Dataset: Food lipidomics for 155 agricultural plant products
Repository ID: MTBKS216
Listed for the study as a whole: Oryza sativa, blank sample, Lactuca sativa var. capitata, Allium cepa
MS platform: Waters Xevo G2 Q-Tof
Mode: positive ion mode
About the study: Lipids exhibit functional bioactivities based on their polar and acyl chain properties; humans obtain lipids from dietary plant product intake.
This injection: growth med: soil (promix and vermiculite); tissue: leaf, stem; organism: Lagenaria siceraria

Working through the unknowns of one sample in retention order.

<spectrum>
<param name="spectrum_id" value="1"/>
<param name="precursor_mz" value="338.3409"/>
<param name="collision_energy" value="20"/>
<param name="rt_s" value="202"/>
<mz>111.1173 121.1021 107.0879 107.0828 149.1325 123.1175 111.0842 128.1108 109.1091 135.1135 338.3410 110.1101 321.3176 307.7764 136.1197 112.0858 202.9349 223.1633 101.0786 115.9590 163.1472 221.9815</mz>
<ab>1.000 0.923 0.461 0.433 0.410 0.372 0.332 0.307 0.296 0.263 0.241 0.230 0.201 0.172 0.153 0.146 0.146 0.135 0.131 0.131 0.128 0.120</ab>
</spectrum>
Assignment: Best ion formula, uncertain: C22H44NO+.

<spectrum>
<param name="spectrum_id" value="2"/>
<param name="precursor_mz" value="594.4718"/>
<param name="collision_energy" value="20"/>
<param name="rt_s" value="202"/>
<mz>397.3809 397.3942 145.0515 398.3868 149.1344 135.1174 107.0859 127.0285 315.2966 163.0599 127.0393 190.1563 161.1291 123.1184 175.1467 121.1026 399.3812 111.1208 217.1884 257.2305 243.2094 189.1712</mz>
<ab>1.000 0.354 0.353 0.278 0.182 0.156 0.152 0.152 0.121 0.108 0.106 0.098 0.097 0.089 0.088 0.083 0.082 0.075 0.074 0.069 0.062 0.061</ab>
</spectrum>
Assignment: Composition C35H64NO6+; not identified further. A better scan would help confirm this.

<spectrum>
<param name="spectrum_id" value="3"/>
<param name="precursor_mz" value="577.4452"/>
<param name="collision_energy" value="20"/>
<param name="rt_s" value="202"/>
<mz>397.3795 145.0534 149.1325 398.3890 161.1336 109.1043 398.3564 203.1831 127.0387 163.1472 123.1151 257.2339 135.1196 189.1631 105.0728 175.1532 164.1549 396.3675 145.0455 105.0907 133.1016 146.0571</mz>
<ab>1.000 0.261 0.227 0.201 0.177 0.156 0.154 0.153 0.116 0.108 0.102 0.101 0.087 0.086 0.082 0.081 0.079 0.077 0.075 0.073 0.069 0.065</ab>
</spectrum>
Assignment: Best ion formula, uncertain: C35H61O6+.

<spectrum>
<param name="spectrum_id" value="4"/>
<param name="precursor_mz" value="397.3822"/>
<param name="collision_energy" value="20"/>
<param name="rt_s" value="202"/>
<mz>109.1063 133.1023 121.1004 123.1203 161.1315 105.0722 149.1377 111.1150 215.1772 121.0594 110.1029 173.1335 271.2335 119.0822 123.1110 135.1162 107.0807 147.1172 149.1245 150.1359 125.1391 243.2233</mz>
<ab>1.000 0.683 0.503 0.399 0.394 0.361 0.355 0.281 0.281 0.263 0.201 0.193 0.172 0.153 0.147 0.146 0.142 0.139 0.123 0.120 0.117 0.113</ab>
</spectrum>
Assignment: Best ion formula, uncertain: C29H49+. May be an in-source fragment. Much of the strong signal is not assigned to this ion.

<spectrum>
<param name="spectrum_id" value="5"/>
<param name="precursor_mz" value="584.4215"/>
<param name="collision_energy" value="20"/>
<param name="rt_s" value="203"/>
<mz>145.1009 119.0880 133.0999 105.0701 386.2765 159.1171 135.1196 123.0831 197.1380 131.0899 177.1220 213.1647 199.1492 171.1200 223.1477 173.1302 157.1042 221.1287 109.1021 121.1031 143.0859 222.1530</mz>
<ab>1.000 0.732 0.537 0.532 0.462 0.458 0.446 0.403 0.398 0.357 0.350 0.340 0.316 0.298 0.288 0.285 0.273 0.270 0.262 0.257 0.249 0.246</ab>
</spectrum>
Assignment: Low-mass fragments fit 159.1171 C12H15+, 145.1009 C11H13+, 143.0859 C11H11+, 109.1021 C8H13+, 105.0701 C8H9+.

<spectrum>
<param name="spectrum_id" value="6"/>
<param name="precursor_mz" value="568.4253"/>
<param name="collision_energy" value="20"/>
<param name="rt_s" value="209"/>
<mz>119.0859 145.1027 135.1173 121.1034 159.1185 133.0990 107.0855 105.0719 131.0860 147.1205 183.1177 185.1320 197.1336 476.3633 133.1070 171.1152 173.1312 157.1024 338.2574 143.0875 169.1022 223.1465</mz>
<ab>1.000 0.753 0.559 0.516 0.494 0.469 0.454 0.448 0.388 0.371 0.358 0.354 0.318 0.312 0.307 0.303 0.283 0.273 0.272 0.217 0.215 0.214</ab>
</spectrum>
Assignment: Low-mass fragments fit 169.1022 C13H13+, 157.1024 C12H13+, 135.1173 C10H15+, 131.0860 C10H11+, 119.0859 C9H11+, 107.0855 C8H11+.

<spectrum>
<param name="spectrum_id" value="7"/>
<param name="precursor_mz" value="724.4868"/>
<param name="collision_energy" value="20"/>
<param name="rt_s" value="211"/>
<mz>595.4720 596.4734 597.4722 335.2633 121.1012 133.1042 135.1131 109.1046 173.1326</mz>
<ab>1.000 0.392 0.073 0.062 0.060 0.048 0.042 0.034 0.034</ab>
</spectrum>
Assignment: Composition C40H71NO8P+; not identified further.

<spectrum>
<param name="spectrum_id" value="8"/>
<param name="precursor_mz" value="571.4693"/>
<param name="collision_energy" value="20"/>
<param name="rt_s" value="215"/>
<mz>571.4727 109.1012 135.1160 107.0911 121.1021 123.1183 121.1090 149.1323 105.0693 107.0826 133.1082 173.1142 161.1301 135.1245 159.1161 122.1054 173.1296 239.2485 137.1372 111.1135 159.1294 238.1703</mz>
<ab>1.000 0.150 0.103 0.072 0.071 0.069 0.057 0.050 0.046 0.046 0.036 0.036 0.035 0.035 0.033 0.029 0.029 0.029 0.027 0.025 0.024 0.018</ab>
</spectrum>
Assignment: Best ion formula, uncertain: C37H63O4+.

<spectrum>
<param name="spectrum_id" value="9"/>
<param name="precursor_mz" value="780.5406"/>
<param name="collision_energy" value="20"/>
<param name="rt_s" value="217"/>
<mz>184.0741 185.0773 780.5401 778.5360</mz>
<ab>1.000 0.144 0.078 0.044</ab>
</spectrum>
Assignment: Probably PC 36:6, C44H76NO8P, as [M+H]+. The selected precursor is its M+2 isotope peak. Confidence 0.76.

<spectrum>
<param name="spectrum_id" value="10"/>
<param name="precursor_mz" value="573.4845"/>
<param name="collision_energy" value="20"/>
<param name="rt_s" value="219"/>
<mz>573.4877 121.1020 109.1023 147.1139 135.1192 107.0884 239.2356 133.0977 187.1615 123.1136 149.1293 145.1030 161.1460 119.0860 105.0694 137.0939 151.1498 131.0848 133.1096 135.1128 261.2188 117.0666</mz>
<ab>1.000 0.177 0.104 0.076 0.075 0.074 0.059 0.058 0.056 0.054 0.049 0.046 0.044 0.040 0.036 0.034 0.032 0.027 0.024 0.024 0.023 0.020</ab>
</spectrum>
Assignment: Best ion formula, uncertain: C37H65O4+.

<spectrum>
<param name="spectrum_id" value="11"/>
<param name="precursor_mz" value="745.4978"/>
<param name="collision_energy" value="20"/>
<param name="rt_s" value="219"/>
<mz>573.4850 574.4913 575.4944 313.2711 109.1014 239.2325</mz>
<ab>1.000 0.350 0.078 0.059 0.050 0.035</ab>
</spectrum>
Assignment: Composition C40H74O10P+; not identified further. This ion alone may not settle the call.

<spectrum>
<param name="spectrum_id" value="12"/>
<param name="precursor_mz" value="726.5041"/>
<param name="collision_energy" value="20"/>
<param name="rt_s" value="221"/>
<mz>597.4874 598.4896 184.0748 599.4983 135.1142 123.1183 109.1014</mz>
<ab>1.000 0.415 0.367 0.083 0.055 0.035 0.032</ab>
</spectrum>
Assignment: Composition C40H73NO8P+; not identified further.

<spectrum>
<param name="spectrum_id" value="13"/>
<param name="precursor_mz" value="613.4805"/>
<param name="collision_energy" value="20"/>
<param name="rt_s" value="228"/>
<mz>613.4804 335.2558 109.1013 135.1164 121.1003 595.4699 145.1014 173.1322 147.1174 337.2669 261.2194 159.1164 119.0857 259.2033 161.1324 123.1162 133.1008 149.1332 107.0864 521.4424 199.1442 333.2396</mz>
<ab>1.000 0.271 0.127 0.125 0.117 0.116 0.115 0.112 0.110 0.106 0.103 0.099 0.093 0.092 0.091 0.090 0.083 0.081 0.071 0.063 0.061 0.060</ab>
<ann>"precursor" "" "C8H13+" "C10H15+" "" "C39H63O4+ (H2O lost)" "C11H13+" "C13H17+" "C11H15+" "" "" "C12H15+" "C9H11+" "" "C12H17+" "C9H15+" "C10H13+" "C11H17+" "C8H11+" "" "" ""</ann>
</spectrum>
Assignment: Composition C39H65O5+; not identified further. Confidence 1.00.

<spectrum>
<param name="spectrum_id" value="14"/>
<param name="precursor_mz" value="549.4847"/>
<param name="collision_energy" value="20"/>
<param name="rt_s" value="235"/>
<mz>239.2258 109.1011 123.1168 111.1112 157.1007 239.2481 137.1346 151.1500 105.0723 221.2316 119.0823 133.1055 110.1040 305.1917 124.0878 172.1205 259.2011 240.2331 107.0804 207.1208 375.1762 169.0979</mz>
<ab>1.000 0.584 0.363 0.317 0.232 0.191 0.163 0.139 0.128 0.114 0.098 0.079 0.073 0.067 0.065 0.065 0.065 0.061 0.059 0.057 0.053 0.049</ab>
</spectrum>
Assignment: Best ion formula, uncertain: C35H65O4+. A better scan would help confirm this.

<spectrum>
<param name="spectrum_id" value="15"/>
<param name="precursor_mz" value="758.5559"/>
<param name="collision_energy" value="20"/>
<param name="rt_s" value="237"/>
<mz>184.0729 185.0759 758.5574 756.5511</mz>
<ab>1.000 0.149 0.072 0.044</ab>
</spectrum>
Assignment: Probably PC 34:3, C42H78NO8P, as [M+H]+. The selected precursor is its M+2 isotope peak. Confidence 0.82.

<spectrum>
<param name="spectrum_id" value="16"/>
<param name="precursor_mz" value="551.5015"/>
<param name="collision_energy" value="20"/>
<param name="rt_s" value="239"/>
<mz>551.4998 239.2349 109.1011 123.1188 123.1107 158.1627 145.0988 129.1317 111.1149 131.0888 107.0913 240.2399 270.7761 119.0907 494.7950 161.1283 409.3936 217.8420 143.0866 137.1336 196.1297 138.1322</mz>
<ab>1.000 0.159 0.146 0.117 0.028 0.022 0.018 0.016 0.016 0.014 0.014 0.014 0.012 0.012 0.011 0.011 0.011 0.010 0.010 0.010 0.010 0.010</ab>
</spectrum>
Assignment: Low-mass fragments fit 143.0866 C11H11+, 137.1336 C10H17+, 109.1011 C8H13+.

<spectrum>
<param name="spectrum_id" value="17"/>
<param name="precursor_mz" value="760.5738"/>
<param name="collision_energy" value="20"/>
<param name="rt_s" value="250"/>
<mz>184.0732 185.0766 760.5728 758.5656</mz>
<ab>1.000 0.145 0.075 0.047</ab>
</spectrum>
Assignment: Probably PC 34:2, C42H80NO8P, as [M+H]+. The selected precursor is its M+2 isotope peak. Confidence 0.76.

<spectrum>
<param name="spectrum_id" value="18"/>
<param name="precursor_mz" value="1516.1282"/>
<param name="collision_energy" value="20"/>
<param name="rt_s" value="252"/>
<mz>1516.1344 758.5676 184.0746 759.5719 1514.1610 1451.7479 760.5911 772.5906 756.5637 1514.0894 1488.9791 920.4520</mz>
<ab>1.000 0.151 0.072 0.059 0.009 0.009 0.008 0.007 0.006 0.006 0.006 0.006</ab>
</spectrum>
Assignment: Composition C84H161N2O16P2+; not identified further. This ion alone may not settle the call.

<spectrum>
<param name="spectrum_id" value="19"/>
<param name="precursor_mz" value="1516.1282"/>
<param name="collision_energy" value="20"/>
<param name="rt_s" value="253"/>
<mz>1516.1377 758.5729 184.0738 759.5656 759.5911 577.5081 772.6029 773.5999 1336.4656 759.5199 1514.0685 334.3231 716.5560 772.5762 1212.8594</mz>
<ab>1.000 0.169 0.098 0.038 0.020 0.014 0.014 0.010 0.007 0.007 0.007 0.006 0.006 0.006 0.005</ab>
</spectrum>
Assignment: Composition C84H161N2O16P2+; not identified further. This ion alone may not settle the call.

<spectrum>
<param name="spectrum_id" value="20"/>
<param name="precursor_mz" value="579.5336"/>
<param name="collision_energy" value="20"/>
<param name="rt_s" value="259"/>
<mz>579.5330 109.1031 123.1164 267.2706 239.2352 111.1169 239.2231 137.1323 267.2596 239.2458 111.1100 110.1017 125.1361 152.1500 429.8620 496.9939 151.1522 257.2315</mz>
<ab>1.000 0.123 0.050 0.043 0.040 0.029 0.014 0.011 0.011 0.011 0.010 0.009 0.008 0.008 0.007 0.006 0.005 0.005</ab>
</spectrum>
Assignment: Best ion formula, uncertain: C37H71O4+. A better scan would help confirm this.

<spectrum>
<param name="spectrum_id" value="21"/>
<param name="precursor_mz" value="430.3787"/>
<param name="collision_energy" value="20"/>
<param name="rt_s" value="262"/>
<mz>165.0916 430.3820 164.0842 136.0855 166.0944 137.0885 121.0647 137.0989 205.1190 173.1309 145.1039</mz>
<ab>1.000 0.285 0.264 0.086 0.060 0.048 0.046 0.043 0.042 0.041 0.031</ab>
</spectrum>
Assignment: Candidate ion formulas, none certain: C25H53NO2P+ 0.15.

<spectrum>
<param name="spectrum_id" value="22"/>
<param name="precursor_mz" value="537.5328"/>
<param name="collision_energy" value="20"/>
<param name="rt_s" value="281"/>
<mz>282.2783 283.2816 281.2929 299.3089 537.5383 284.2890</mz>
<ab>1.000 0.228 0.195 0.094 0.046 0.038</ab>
<ann>"C18H36NO+" "" "" "" "precursor" ""</ann>
</spectrum>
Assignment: C34H69N2O2+; most likely C34H68N2O2 as [M+H]+. No structure assigned. A better scan would help confirm this. Confidence 0.92.
Chance of each structure for C34H68N2O2 [M+H]+: N-[2-(hexadecanoylamino)ethyl]hexadecanamide, CCCCCCCCCCCCCCCC(=O)NCCNC(=O)CCCCCCCCCCCCCCC, p=44%; 2-hexyl-N-[2-(2-hexyldecanoylamino)ethyl]decanamide, CCCCCCCCC(CCCCCC)C(=O)NCCNC(=O)C(CCCCCC)CCCCCCCC, p=3%; not listed, p=53%
